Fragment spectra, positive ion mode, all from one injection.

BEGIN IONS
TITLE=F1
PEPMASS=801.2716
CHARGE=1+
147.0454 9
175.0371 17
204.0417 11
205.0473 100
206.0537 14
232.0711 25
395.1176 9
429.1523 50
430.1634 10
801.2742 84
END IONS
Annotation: Tentative composition C41H46NaO15+. Elutes at 3.9 min.

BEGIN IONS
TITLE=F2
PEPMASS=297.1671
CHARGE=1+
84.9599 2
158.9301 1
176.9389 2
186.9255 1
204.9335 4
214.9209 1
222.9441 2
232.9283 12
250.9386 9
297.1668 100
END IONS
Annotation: Likely inorganic or metal-containing ion. Elutes at 3.9 min.

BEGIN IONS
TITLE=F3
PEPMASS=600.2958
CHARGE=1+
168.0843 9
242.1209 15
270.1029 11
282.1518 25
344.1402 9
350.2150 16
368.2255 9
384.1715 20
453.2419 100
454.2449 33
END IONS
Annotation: Tentative composition C28H46N3O9S+. Another ion of the same compound would help confirm this. Elutes at 3.9 min.

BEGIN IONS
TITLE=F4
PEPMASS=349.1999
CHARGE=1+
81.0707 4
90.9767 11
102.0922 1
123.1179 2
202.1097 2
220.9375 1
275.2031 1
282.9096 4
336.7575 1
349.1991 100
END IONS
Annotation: Tentative composition C20H29O5+. A better scan would help confirm this. Elutes at 3.9 min.

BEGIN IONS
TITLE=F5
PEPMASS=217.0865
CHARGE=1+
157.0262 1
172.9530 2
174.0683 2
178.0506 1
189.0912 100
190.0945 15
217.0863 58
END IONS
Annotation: Tentative composition C13H13O3+. Elutes at 3.9 min.

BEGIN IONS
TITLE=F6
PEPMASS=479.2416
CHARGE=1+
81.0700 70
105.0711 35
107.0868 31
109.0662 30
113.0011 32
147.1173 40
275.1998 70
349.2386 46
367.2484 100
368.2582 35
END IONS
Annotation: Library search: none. No formula scored well. Small ions: 147.1173 C11H15+, 81.0700 C6H9+. Elutes at 3.9 min.

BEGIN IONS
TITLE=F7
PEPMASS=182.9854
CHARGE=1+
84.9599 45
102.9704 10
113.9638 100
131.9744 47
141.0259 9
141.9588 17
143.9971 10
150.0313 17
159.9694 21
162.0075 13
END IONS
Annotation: Likely inorganic or metal-containing ion. Elutes at 3.9 min.

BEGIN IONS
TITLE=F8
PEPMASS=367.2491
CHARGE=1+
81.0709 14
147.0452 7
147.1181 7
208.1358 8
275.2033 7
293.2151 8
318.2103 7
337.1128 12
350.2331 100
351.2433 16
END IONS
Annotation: Tentative composition C21H35O5+. A better scan would help confirm this. Much of the strong signal is not assigned to this ion. Elutes at 3.9 min.

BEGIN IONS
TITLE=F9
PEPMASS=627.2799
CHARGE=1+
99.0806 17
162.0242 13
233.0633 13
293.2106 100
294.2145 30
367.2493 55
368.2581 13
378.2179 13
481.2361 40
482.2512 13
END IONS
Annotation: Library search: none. No formula scored well. Elutes at 3.9 min.

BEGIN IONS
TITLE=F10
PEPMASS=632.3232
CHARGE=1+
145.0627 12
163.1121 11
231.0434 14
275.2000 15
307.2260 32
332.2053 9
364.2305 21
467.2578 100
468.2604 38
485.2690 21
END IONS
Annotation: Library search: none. No formula scored well. Small ions: 163.1121 C11H15O+. Elutes at 3.9 min.

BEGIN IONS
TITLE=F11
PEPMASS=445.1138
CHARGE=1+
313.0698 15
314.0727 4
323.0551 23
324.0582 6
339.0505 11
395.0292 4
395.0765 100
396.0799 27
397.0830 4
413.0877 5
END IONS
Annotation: Tentative composition C22H21O10+. Elutes at 3.9 min.

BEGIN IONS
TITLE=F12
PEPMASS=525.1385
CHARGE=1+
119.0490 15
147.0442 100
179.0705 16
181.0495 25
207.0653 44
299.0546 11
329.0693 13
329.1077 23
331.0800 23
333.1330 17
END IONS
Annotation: Ion C27H25O11+, likely [M+H]+ of C27H24O11; structure open. A better scan would help confirm this. Elutes at 4.0 min.
Structure candidates for C27H24O11 [M+H]+, most likely first: 0.15 COc1cc(C(=O)C(CO)Oc2c(OC)cc(-c3cc(=O)c4c(O)cc(O)cc4o3)cc2OC)ccc1O (in silico); 0.85 not listed

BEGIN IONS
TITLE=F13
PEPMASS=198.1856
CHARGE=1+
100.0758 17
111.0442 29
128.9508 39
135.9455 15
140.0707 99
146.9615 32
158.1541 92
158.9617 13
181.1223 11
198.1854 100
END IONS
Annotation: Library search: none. No formula scored well. Small ions: 158.1541 C9H20NO+. Elutes at 4.0 min.

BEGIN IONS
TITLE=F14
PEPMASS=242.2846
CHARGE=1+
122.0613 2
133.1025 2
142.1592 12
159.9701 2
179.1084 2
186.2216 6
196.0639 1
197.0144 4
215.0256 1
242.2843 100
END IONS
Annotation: Likely Tetrabutylammonium, CCCC[N+](CCCC)(CCCC)CCCC (C16H36N, [M]+). Class: Organonitrogen compounds. Elutes at 4.0 min.
Structure candidates for C16H36N [M]+, most likely first: 0.90 Tetrabutylammonium, CCCC[N+](CCCC)(CCCC)CCCC; 0.10 not listed

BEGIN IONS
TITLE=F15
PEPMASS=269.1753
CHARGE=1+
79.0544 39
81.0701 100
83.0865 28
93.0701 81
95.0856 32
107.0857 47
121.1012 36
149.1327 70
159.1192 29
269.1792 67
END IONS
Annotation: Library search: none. Ranked ion formulas (unconfirmed): C15H25O4+, score 0.61. Top candidate: [M+H]+ of C15H24O4. Small ions: 149.1327 C11H17+, 93.0701 C7H9+, 81.0701 C6H9+. Elutes at 4.0 min.

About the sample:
Species: Zea mays with Bacillus subtilis
MS platform: Q-Exactive
Preparation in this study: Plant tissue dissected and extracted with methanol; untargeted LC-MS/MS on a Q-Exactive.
Material: corn plant tissue
Extract: methanol
Treatment: Bacillus subtilis inoculation
Dataset: Corn-Bacillus Interaction V
Repository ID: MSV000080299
